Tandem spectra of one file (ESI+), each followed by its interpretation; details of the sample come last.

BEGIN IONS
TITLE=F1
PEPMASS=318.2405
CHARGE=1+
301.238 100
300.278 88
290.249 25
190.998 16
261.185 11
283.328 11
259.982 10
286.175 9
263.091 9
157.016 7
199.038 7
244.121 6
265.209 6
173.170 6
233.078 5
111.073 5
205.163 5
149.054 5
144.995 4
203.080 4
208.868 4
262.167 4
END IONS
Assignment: Composition C18H33NNaO2+; not identified further. This ion alone may not settle the call. Eluted at 558 s.

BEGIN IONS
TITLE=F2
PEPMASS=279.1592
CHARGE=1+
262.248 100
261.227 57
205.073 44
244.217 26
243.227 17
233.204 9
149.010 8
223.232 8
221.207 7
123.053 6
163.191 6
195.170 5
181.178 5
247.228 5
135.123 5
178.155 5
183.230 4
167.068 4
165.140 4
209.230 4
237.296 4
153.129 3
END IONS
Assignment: Composition C16H23O4+; not identified further. A better scan would help confirm this. Much of the strong signal is not assigned to this ion. Eluted at 559 s.

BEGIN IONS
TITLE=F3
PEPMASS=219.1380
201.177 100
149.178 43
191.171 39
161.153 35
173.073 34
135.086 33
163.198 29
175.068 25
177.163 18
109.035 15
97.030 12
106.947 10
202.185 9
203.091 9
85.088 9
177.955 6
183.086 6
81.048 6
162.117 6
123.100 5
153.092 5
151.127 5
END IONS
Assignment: Ion formula probably C14H19O2+. A better scan would help confirm this. Much of the strong signal is not assigned to this ion. Eluted at 560 s.

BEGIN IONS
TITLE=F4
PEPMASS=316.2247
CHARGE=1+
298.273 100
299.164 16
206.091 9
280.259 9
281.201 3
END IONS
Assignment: Composition C18H31NNaO2+; not identified further. This ion alone may not settle the call. Much of the strong signal is not assigned to this ion. Eluted at 563 s.

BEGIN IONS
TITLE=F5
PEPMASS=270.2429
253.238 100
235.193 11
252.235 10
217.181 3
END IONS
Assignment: Ion formula probably C16H32NO2+. Eluted at 567 s.

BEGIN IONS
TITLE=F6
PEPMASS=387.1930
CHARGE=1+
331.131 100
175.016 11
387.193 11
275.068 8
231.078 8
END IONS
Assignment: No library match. Formula candidates: C19H32O6P+ (100% of fragment height). Precursor loses C4H8 to 331.131. Eluted at 570 s.

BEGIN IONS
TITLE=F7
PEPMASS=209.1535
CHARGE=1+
209.154 100 precursor
131.049 8
135.117 1 C10H15+ loss of C3H6O2
105.033 1 C7H5O+ loss of C6H16O
121.101 1 C9H13+ loss of C4H8O2
191.143 1 C13H19O+ loss of H2O
153.127 1 C10H17O+ loss of C3H4O
107.086 1 C8H11+ loss of C5H10O2
163.148 1 C12H19+ loss of CH2O2
125.096 1 C8H13O+ loss of C5H8O
95.085 1 C7H11+ loss of C6H10O2
109.101 1 C8H13+ loss of C5H8O2
149.133 1 C11H17+ loss of C2H4O2
153.091 1 C9H13O2+ loss of C4H8
103.054 1 C8H7+ loss of C5H14O2
167.108 1 C10H15O2+ loss of C3H6
191.180 1
123.117 1 C9H15+ loss of C4H6O2
126.055 1
111.080 1 C7H11O+ loss of C6H10O
181.102 1
END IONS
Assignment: Ion C13H21O2+, likely [M+H]+ of C13H20O2; structure open. Eluted at 575 s.

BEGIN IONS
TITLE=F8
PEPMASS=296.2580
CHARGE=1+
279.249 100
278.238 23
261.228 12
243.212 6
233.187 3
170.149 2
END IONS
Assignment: Composition C18H34NO2+; not identified further. A better scan would help confirm this. Much of the strong signal is not assigned to this ion. Eluted at 586 s.

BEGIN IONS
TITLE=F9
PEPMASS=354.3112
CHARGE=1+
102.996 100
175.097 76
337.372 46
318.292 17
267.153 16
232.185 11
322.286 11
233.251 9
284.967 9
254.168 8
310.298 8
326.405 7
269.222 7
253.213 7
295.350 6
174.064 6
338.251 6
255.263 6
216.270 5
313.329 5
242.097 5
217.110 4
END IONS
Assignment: Likely siloxane background ion. A better scan would help confirm this. Eluted at 590 s.

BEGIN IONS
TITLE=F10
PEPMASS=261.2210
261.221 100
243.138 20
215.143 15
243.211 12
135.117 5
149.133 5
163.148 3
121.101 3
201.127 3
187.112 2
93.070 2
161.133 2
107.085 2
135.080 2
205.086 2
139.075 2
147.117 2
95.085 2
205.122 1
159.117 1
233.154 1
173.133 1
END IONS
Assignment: Composition C18H29O+; not identified further. Eluted at 590 s.

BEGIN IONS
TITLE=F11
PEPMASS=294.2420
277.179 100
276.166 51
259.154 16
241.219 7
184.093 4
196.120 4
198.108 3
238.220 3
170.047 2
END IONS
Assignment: Ion formula probably C18H32NO2+. Much of the strong signal is not assigned to this ion. Eluted at 608 s.

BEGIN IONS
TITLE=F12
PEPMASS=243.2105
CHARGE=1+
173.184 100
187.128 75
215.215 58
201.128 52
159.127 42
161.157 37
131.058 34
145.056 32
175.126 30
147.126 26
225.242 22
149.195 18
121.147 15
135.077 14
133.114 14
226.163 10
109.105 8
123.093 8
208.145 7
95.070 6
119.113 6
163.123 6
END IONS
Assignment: Ion formula probably C18H27+. This ion alone may not settle the call. Much of the strong signal is not assigned to this ion. Eluted at 610 s.

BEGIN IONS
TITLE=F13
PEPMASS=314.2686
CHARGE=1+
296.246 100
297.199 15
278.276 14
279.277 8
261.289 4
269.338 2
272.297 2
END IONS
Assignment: Composition C18H36NO3+; not identified further. A better scan would help confirm this. Much of the strong signal is not assigned to this ion. Eluted at 612 s.

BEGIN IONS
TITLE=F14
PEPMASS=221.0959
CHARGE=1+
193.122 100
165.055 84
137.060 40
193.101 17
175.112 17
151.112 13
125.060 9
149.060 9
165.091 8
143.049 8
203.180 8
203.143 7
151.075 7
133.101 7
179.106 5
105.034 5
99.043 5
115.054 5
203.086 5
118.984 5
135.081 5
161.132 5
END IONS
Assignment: Composition C16H13O+; not identified further. A better scan would help confirm this. Eluted at 612 s.

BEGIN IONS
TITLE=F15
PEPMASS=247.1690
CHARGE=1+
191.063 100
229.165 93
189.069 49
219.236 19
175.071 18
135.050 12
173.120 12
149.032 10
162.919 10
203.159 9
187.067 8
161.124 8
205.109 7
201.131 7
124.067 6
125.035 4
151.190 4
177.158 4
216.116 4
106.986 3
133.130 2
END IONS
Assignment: Composition C16H23O2+; not identified further. A better scan would help confirm this. Much of the strong signal is not assigned to this ion. Eluted at 617 s.

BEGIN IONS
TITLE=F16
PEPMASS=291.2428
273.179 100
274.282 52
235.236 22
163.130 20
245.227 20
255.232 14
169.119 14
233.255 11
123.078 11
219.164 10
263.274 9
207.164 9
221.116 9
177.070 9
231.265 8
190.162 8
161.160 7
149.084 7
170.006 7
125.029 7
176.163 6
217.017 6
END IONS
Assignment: Ion formula probably C18H31N2O+. A better scan would help confirm this. Much of the strong signal is not assigned to this ion. Eluted at 620 s.

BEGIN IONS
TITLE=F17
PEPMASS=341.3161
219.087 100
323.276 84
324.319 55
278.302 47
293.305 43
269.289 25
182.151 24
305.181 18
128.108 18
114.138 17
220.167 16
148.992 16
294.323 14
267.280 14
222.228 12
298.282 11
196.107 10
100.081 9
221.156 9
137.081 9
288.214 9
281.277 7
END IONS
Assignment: Ion formula probably C20H41N2O2+. A better scan would help confirm this. Much of the strong signal is not assigned to this ion. Eluted at 628 s.

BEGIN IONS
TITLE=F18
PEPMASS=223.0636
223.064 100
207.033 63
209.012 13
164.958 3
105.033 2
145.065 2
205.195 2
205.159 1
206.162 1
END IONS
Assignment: Likely siloxane background ion. Eluted at 629 s.

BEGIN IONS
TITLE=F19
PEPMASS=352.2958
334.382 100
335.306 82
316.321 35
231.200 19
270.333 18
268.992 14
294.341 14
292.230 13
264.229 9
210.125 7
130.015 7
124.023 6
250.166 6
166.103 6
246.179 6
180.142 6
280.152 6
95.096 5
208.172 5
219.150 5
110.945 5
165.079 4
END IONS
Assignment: Ion formula probably C20H38N3O2+. A better scan would help confirm this. Much of the strong signal is not assigned to this ion. Eluted at 633 s.

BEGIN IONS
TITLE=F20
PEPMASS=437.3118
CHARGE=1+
392.254 100 C21H34N3O4+ loss of C2H7N
308.197 87 C16H26N3O3+ loss of C7H15NO
374.244 53 C21H32N3O3+ loss of C2H9NO
END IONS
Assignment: Ion formula probably C23H41N4O4+. Eluted at 633 s.

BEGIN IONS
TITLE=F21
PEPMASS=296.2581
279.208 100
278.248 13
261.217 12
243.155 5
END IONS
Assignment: Ion formula probably C18H34NO2+. This ion alone may not settle the call. Much of the strong signal is not assigned to this ion. Eluted at 642 s.

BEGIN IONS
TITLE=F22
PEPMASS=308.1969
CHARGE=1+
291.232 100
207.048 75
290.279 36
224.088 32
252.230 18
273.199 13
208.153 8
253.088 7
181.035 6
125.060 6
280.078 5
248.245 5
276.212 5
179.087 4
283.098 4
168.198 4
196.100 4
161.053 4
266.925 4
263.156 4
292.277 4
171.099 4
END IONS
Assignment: Composition C16H26N3O3+; not identified further. A better scan would help confirm this. Much of the strong signal is not assigned to this ion. Eluted at 646 s.

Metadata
Sample origin: Homo sapiens
Acquired on: LTQ Orbitrap Velos
Sample: treatment: MERS-CoV delta35 mutant infection; time: 12 hours; material: Calu-3 2B4 cells; method: lipidomics, positive mode
Data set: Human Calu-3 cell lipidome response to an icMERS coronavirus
